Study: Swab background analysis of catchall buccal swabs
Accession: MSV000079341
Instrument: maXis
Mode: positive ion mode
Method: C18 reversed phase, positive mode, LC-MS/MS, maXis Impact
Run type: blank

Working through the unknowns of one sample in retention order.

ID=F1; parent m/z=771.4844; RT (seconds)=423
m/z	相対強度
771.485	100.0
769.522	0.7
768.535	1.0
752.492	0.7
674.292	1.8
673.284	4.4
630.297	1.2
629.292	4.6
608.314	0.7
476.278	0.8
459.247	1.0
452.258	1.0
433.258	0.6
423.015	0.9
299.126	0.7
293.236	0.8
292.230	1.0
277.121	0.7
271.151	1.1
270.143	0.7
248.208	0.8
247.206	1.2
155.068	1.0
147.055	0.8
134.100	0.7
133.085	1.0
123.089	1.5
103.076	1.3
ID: Tentative composition C39H72NaO13+. Another ion of the same compound would help confirm this.

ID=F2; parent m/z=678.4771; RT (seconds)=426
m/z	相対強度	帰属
678.477	37.4	precursor
662.454	14.7	C34H64NO11+ (loss of CH4)
661.450	26.9	C35H65O11+ (loss of NH3)
335.259	7.8	C21H35O3+
299.184	7.9	C16H27O5+
292.233	26.6
291.232	100.0	C19H31O2+
273.222	8.8	C19H29O+
255.156	11.6
253.142	9.0	C14H21O4+
248.208	28.8
247.206	77.5	C17H27O+
221.139	17.7	C10H21O5+
211.133	12.8	C12H19O3+
209.118	8.0	C12H17O3+
191.108	10.5	C12H15O2+
177.111	40.4	C8H17O4+
175.096	10.5	C8H15O4+
167.101	9.0
165.091	25.1	C10H13O2+
163.111	13.0	C11H15O+
147.082	17.2	C10H11O+
133.086	60.6	C6H13O3+
131.071	12.9	C6H11O3+
121.064	23.3	C8H9O+
107.049	7.7	C7H7O+
103.075	8.7	C5H11O2+
89.061	29.4	C4H9O2+
ID: Tentatively CCCCCCCCCc1ccc(OCCOCCOCCOCCOCCOCCOCCOCCOCCOCCO)cc1 or a related isomer (C35H64O11, [M+NH4]+).
Possible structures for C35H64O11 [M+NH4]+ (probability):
- CCCCCCCCCc1ccc(OCCOCCOCCOCCOCCOCCOCCOCCOCCOCCO)cc1 (0.27)
- CCCCCCC(C)(C)c1ccc(OCCOCCOCCOCCOCCOCCOCCOCCOCCOCCO)cc1 (0.16)
- CC(C)CC(C)CC(C)c1ccc(OCCOCCOCCOCCOCCOCCOCCOCCOCCOCCO)cc1 (0.04)
- none of these (0.53)

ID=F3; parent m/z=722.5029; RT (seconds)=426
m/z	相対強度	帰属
722.497	63.1
720.866	19.0
720.362	23.5
706.476	15.2	C36H68NO12+ (loss of CH4)
705.480	39.6	C37H69O12+ (loss of NH3)
335.256	21.7	C21H35O3+
292.235	24.8
291.232	98.4	C19H31O2+
289.252	9.2	C20H33O+
273.222	11.8	C19H29O+
265.162	10.6
255.161	11.9	C14H23O4+
248.210	14.3
247.206	71.7	C17H27O+
221.139	12.8	C10H21O5+
209.118	21.7	C12H17O3+
191.109	10.9	C12H15O2+
177.112	43.4	C8H17O4+
175.096	17.2	C8H15O4+
165.091	25.4	C10H13O2+
149.097	17.3	C10H13O+
147.080	19.4	C10H11O+
135.082	10.2	C9H11O+
134.089	9.4
133.085	100.0	C6H13O3+
131.069	13.8	C6H11O3+
121.066	25.6	C8H9O+
89.059	24.4	C4H9O2+
ID: Tentatively CCCCCCCCCc1ccc(OCCOCCOCCOCCOCCOCCOCCOCCOCCOCCOCCO)cc1 or a related isomer (C37H68O12, [M+NH4]+).
Possible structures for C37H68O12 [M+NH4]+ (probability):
- CCCCCCCCCc1ccc(OCCOCCOCCOCCOCCOCCOCCOCCOCCOCCOCCO)cc1 (0.27)
- CCCCCCC(C)(C)c1ccc(OCCOCCOCCOCCOCCOCCOCCOCCOCCOCCOCCO)cc1 (0.14)
- CCC(C)CCC(CC)c1ccc(OCCOCCOCCOCCOCCOCCOCCOCCOCCOCCOCCO)cc1 (0.03)
- none of these (0.56)

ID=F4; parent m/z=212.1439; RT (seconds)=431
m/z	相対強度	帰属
212.144	38.5	precursor
170.096	26.8	C12H12N+ (loss of C3H6)
169.089	14.5
168.081	9.1	C12H10N+ (loss of C3H8)
152.062	2.7
135.104	9.3
134.097	4.1	C9H12N+ (loss of C6H6)
121.084	11.8
120.081	100.0	C8H10N+ (loss of C7H8)
119.072	2.6
103.055	4.8	C8H7+
93.058	10.1
92.050	6.4	C6H6N+
91.055	2.7
ID: Tentatively N-phenyl-4-propan-2-ylaniline, CC(C)c1ccc(Nc2ccccc2)cc1 (C15H17N, [M+H]+).
Possible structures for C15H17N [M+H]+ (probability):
- N-phenyl-4-propan-2-ylaniline, CC(C)c1ccc(Nc2ccccc2)cc1 (0.67)
- none of these (0.33)

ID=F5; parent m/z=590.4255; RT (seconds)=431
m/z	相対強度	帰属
590.420	11.9
574.400	15.7	C30H56NO9+ (loss of CH4)
573.399	20.1	C31H57O9+ (loss of NH3)
447.259	27.9	C22H39O9+
309.048	11.9
297.045	17.0
292.235	40.8
291.232	100.0	C19H31O2+
287.006	10.9
285.012	23.1
283.029	21.8
273.219	11.2	C19H29O+
248.210	25.0
247.205	92.2	C17H27O+
221.139	14.3
209.120	11.9
177.114	24.0
165.092	47.5	C10H13O2+
155.068	12.3
149.096	24.1	C10H13O+
147.081	26.0	C10H11O+
147.047	13.9
145.068	11.5
135.079	12.3	C9H11O+
133.086	66.8
121.065	41.8	C8H9O+
103.075	24.4	C5H11O2+
89.061	24.8
ID: Tentatively CCCCCCCCCc1ccc(OCCOCCOCCOCCOCCOCCOCCOCCO)cc1 or a related isomer (C31H56O9, [M+NH4]+).
Possible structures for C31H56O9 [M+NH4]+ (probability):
- CCCCCCC(C)(C)c1ccc(OCCOCCOCCOCCOCCOCCOCCOCCO)cc1 (0.19)
- CCCCCCCCCc1ccc(OCCOCCOCCOCCOCCOCCOCCOCCO)cc1 (0.19)
- none of these (0.62)

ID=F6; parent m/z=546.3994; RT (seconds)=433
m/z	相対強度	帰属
529.372	23.6	C29H53O8+ (loss of NH3)
404.236	12.7
403.230	30.8	C20H35O8+
335.259	22.8
292.234	15.6
291.231	79.2	C19H31O2+
268.114	9.3
248.212	18.3
247.205	100.0	C17H27O+
209.118	25.3	C12H17O3+
207.138	11.7	C13H19O2+
191.109	7.5	C12H15O2+
177.112	22.5
173.101	9.3
165.092	45.3	C10H13O2+
164.927	8.2
163.111	17.0	C11H15O+
149.097	11.6	C10H13O+
149.073	8.7
147.081	33.7	C10H11O+
134.092	9.4
133.087	65.4
121.065	42.4	C8H9O+
119.048	8.6	C8H7O+
93.069	7.7	C7H9+
91.057	7.6
89.060	22.5
85.104	13.0
ID: Tentatively CCCCCCCCCc1ccc(OCCOCCOCCOCCOCCOCCOCCO)cc1 or a related isomer (C29H52O8, [M+NH4]+).
Possible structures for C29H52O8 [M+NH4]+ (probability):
- CCCCCCCCCc1ccc(OCCOCCOCCOCCOCCOCCOCCO)cc1 (0.21)
- CCCCCCC(C)(C)c1ccc(OCCOCCOCCOCCOCCOCCOCCO)cc1 (0.17)
- none of these (0.62)

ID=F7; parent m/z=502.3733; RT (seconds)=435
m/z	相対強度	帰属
485.348	32.8	C27H49O7+ (loss of NH3)
481.269	12.5
359.201	27.9
346.802	12.5
302.124	13.3
292.238	26.8
291.235	83.8
287.143	12.5
248.211	14.5
247.207	100.0	C17H27O+
209.117	26.8	C12H17O3+
200.112	12.1
193.096	29.7
186.104	14.8
182.156	13.1
177.112	12.1
172.098	22.1	C8H14NO3+
165.092	35.2	C10H13O2+
163.113	20.7	C11H15O+
155.069	13.1	C8H11O3+
148.086	20.5
147.080	26.4	C10H11O+
135.079	20.5	C9H11O+
133.085	50.4
121.063	27.5	C8H9O+
93.082	13.9
90.067	18.8
89.056	23.0
ID: Tentative composition C27H52NO7+.

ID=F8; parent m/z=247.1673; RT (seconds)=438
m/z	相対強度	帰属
237.114	6.8
236.139	8.8
231.155	5.9
220.182	6.8
207.138	8.2
206.132	11.4
198.125	8.0
198.077	7.6
196.929	7.4
189.118	6.4
186.912	7.4
170.913	5.7
165.137	7.2	C10H17N2+ (loss of C2H2N4)
163.969	8.2
154.003	7.4
148.087	28.5	C8H10N3+ (loss of C4H9N3)
148.051	5.7
135.091	6.4	C8H11N2+
132.962	5.9
125.091	11.6
124.087	100.0	C6H10N3+
123.917	7.3
119.065	7.3
107.078	7.4
107.061	6.6	C6H7N2+
101.061	7.7
95.047	6.5
87.045	9.7
ID: Tentative composition C12H19N6+. A better scan would help confirm this.

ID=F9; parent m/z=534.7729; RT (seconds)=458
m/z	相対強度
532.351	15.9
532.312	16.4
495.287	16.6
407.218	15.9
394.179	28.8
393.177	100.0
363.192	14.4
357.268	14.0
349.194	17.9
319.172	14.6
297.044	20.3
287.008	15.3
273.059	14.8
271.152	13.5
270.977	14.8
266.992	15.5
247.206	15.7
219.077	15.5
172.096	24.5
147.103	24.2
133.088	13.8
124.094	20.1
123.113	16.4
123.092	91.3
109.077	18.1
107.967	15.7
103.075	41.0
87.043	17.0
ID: By mass alone: 109.077 C6H9N2+, 87.043 C4H7O2+.

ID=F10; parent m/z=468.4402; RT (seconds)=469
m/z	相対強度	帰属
468.440	75.1	precursor
412.378	2.5
370.356	7.0
369.354	27.4
368.352	100.0	C23H46NO2+
330.341	2.2
329.322	4.4
328.320	14.1	C20H42NO2+
315.132	3.3
313.301	3.5
312.299	15.4
311.294	58.2	C20H39O2+
297.123	2.3
211.068	2.1
194.064	2.0
193.061	15.7
175.050	2.6
128.106	2.5
123.117	7.7	C9H15+
123.081	5.2	C8H11O+
102.091	18.4	C5H12NO+
87.044	3.5
85.065	2.6
84.082	3.4
83.088	2.8
81.070	2.4
ID: Tentatively CCCCCCCCCCCCCCCCCC(=O)OCCN1C(C)(C)CC(O)CC1(C)C or a related isomer (C29H57NO3, [M+H]+). Class: Fatty Acyls.
Possible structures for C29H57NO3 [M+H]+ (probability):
- CCCCCCCCCCCCCCCCCC(=O)OCCN1C(C)(C)CC(O)CC1(C)C (0.60)
- none of these (0.40)

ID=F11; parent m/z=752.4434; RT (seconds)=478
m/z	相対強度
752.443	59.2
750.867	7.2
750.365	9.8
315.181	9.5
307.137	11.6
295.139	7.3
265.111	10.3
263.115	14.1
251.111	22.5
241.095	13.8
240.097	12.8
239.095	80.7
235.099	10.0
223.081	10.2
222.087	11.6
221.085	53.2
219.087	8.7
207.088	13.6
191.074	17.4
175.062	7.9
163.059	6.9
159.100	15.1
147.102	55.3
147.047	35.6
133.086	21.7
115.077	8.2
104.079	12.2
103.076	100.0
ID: By mass alone: 115.077 C6H11O2+.

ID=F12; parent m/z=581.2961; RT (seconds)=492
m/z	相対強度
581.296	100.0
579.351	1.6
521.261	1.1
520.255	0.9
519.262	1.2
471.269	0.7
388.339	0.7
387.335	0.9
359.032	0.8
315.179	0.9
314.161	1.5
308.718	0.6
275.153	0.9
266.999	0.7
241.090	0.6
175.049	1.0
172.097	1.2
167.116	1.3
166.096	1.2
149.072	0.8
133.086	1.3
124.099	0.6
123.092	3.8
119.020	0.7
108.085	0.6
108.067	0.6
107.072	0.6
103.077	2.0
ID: No confident match or formula.

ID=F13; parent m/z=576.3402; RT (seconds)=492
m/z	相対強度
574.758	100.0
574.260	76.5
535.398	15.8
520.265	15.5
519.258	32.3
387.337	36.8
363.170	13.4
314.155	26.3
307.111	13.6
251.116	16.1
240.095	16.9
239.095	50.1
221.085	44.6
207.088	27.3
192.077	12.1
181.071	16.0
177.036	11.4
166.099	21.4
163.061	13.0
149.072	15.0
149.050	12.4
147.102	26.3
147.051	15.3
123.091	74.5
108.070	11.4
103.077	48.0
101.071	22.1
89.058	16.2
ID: By mass alone: 101.071 C4H9N2O+, 89.058 C4H9O2+.

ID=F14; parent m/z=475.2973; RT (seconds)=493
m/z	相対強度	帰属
419.234	6.5	C24H36O4P+ (loss of C4H8)
377.280	6.7
365.179	2.4
364.176	12.2
363.173	67.1	C20H28O4P+
359.270	9.9
308.112	15.9
307.110	78.7	C16H20O4P+
269.059	2.1
252.052	12.2
251.048	100.0
175.018	3.5
149.072	6.6
147.117	2.1
ID: Likely formula C28H43O4P ([M+H]+, ion C28H44O4P+).
Possible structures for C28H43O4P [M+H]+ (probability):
- bis(2,4-ditert-butylphenyl) hydrogen phosphate, CC(C)(C)c1ccc(OP(=O)(O)Oc2ccc(C(C)(C)C)cc2C(C)(C)C)c(C(C)(C)C)c1 (0.30)
- bis(2,6-ditert-butylphenyl) hydrogen phosphate, CC(C)(C)c1cccc(C(C)(C)C)c1OP(=O)(O)Oc1c(C(C)(C)C)cccc1C(C)(C)C (0.07)
- CC(C)(C)CC(C)(C)c1ccc(OP(=O)(O)Oc2ccc(C(C)(C)CC(C)(C)C)cc2)cc1 (0.04)
- bis(3,5-ditert-butylphenyl) hydrogen phosphate, CC(C)(C)c1cc(OP(=O)(O)Oc2cc(C(C)(C)C)cc(C(C)(C)C)c2)cc(C(C)(C)C)c1 (0.03)
- none of these (0.56)

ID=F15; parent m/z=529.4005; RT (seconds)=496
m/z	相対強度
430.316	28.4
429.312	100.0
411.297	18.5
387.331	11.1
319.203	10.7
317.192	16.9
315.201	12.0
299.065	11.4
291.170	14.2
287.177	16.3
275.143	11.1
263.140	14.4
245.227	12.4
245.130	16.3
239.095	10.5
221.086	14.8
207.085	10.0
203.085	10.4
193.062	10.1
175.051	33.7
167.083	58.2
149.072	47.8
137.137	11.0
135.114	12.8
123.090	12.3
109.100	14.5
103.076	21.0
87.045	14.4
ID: By mass alone: 87.045 C4H7O2+. Candidate ion formulas, none certain: C32H53N2O4+ (88% of fragment height).

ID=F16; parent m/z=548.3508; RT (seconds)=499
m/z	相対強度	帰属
475.259	6.8	C29H35N2O4+ (loss of C4H11N)
451.295	2.7
439.214	2.2
438.214	4.0
437.209	16.2
420.200	10.5
419.198	31.2	C25H27N2O4+
298.127	13.1
297.126	58.6
175.052	3.2
149.072	2.2
124.084	7.1
123.082	100.0	C8H11O+
121.065	2.3
ID: Tentative composition C33H46N3O4+.

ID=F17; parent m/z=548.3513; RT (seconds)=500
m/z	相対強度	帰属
493.275	2.5
475.260	6.3	C29H35N2O4+ (loss of C4H11N)
451.294	16.4	C28H39N2O3+ (loss of C5H7NO)
438.215	4.7
437.208	11.3
430.327	4.1
429.311	6.8
421.198	2.0
420.202	5.3
419.199	23.4	C25H27N2O4+
409.315	2.2
405.285	2.3
323.102	2.2
300.070	3.9
299.066	6.9
298.127	13.1
297.126	54.5
282.054	2.6
281.056	5.8	C15H9N2O4+
271.163	2.4
175.053	2.5
149.073	3.6
147.099	2.1
133.100	2.3
125.090	2.5
124.086	10.4
123.082	100.0	C8H11O+
ID: Tentative composition C33H46N3O4+.

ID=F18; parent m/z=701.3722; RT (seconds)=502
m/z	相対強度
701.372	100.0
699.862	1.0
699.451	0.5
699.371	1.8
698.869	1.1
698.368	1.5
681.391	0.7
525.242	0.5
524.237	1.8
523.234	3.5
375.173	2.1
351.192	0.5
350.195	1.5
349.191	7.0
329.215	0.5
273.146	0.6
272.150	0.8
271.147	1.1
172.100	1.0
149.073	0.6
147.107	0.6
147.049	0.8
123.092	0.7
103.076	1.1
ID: Unknown.

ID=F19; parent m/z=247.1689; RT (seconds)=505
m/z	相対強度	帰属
247.167	3.4	precursor
228.135	3.7
207.143	3.3
190.110	3.9
189.115	11.5	C10H13N4+ (loss of C2H6N2)
176.944	4.0
172.099	4.0
169.029	3.9
165.113	13.8	C8H13N4+ (loss of C4H6N2)
152.088	6.5
149.092	4.0
149.068	3.9
148.089	38.9	C8H10N3+ (loss of C4H9N3)
136.067	4.3
130.081	4.8
125.090	22.7
124.088	100.0	C6H10N3+
124.035	3.3
123.096	5.0
123.028	3.8
116.061	4.3
111.047	4.1
108.063	4.5
107.062	4.8	C6H7N2+
101.062	8.6
92.058	3.5
83.065	9.8
82.066	4.6	C5H8N+
ID: Tentative composition C12H19N6+.
